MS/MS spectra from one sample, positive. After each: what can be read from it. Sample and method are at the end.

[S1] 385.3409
strong (>30%): 268.2985 [C18H38N+] 310.3098 [C20H40NO+ loss of C2H5NO2]
medium (5-30%): 95.0832 97.0998 103.0457 107.0837 109.0979 149.1298 269.3015 282.3155 [C19H40N+] 292.2970 293.2838 [C20H37O+ loss of C2H8N2O2] 311.3083 312.3070 385.3364
weak (<5%): 97.0615 101.0667 105.0687 111.0761 121.0992 122.1044 123.1135 135.1144 219.2193 236.2357 324.3262 325.3034 353.3183
ID: Tentative composition C22H45N2O3+. This scan alone may not settle the call. tR 6.6 min.

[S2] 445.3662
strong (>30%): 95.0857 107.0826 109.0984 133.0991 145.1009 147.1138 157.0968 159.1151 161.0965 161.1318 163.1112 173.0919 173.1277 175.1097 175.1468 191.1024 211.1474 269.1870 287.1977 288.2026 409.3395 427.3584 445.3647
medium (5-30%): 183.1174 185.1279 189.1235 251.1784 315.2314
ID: Composition C29H49O3+; not identified further. This scan alone may not settle the call. Some main peaks are unassigned, so the spectrum may be mixed. tR 6.6 min.

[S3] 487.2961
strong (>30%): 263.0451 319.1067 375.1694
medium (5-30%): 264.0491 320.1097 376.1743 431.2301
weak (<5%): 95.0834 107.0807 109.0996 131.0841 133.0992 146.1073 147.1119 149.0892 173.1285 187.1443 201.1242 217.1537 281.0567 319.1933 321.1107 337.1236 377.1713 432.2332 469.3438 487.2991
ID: Tentative composition C29H44O4P+. This scan alone may not settle the call. tR 6.7 min.

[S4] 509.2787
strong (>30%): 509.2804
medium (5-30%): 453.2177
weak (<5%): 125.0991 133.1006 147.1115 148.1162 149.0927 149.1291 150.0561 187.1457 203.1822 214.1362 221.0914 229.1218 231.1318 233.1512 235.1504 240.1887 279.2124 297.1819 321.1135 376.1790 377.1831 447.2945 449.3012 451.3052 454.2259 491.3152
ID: Losses from the precursor: C4H8 to 453.2177. By mass alone: 133.1006 C10H13+. No confident formula. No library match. tR 6.7 min.

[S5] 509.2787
strong (>30%): 509.2783 [precursor]
medium (5-30%): 453.2161 [C25H35NaO4P+ loss of C4H8]
weak (<5%): 107.0809 121.0959 131.0821 133.0894 135.0755 147.1169 [C11H15+] 149.1290 154.1224 159.1147 161.1286 173.0579 175.1102 [C10H16NaO+] 177.1630 [C13H21+] 179.0677 193.1168 199.1393 218.1551 233.1599 253.1001 [C20H13+] 320.1149 [C15H22NaO4P+•] 395.1921 397.1576 413.2696 451.2878 454.2166 507.3040
ID: Tentatively CC(C)(C)c1cc2c(c(C(C)(C)C)c1)OP(=O)(O)Oc1c(cc(C(C)(C)C)cc1C(C)(C)C)C2 (C29H43O4P, [M+Na]+). This ion alone may not settle the call. tR 6.7 min.

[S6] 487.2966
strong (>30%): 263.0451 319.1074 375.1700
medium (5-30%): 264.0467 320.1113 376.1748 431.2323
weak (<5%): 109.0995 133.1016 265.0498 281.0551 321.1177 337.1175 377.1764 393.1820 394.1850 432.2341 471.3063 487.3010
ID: Composition C29H44O4P+; not identified further. This scan alone may not settle the call. tR 6.8 min.

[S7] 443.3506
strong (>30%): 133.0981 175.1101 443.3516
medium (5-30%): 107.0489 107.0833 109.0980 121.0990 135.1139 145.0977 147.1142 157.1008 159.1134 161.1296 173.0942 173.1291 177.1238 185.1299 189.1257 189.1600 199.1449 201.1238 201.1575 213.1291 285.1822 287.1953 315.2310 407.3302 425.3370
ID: Composition C29H47O3+; not identified further. Some main peaks are unassigned, so the spectrum may be mixed. tR 6.8 min.

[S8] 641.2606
strong (>30%): 490.2003 [C32H28NO4+] 491.2028 [C27H29N3O6+•] 537.2457 554.2537 [C34H36NO6+ loss of CHN3O2] 555.2506 [C33H35N2O6+ loss of C2H2N2O2] 581.2469 591.2240 [C34H31N4O6+ loss of CH6O2] 623.2509 [C35H35N4O7+ loss of H2O] 641.2603 [precursor]
medium (5-30%): 161.1308 465.2180 [C30H29N2O3+] 468.2427 [C33H30N3+] 481.2161 [C33H27N3O+•] 492.2108 [C27H30N3O6+] 501.2267 502.2383 [C34H32NO3+] 519.2315 520.2471 [C34H34NO4+] 522.2247 536.2408 538.2551 539.2437 582.2405 589.2455 592.2238 608.2733 621.2673 624.2529
ID: Tentative composition C35H37N4O8+. tR 6.9 min.

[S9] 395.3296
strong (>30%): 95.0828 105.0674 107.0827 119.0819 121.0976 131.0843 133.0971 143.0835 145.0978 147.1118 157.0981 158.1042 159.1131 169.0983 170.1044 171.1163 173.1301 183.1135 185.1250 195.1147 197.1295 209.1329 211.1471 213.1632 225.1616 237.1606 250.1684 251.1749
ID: Composition C28H43O+; not identified further. This scan alone may not settle the call. Some main peaks are unassigned, so the spectrum may be mixed. tR 6.9 min.

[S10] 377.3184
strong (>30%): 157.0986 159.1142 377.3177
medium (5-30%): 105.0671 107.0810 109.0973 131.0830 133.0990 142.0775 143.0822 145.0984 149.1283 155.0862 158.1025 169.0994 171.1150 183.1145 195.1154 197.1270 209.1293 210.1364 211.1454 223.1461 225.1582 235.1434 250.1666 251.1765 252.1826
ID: By mass alone: 155.0862 C12H11+, 149.1283 C6H17N2O2+, 107.0810 C3H11N2O2+. No confident formula. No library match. tR 6.9 min.

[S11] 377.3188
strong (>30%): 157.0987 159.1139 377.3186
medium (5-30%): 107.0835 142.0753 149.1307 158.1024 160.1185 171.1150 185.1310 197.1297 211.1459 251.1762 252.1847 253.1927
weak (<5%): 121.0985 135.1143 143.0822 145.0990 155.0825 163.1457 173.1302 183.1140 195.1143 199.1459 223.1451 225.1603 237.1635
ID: Tentative composition C28H41+. This scan alone may not settle the call. Some main peaks are unassigned, so the spectrum may be mixed. tR 7.2 min.

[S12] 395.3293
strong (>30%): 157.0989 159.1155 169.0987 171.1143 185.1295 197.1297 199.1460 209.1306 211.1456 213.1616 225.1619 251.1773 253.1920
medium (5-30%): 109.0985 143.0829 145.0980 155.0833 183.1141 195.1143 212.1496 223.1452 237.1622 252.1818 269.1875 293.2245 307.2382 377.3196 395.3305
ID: Tentative composition C28H43O+. This ion alone may not settle the call. Some main peaks are unassigned, so the spectrum may be mixed. tR 7.2 min.

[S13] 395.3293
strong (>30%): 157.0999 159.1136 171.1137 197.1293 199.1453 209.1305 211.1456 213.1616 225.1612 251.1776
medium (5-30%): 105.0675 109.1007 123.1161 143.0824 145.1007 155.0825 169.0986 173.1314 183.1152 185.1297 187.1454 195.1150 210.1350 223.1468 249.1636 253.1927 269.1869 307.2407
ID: Tentative composition C28H43O+. This ion alone may not settle the call. Some main peaks are unassigned, so the spectrum may be mixed. tR 7.2 min.

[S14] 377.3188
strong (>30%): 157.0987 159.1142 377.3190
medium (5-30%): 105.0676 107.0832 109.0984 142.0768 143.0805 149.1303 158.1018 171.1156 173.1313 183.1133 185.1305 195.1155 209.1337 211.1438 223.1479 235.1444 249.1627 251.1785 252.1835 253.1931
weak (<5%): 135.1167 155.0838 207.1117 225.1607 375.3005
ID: Composition C28H41+; not identified further. This scan alone may not settle the call. Some main peaks are unassigned, so the spectrum may be mixed. tR 7.2 min.

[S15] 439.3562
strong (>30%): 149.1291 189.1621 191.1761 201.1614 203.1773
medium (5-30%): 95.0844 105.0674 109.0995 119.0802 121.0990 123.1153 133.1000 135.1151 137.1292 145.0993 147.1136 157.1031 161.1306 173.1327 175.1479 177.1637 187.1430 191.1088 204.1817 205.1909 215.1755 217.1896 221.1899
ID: Composition C30H47O2+; not identified further. Some main peaks are unassigned, so the spectrum may be mixed. tR 7.2 min.

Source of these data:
Species: Atta texana
Mass spectrometer: maXis
Run details: extract: dichloromethane-methanol (2:1); method: C18 reversed phase LC, maXis Q-TOF, ESI positive; setting: fungus garden layer A; material: fungus garden
Title: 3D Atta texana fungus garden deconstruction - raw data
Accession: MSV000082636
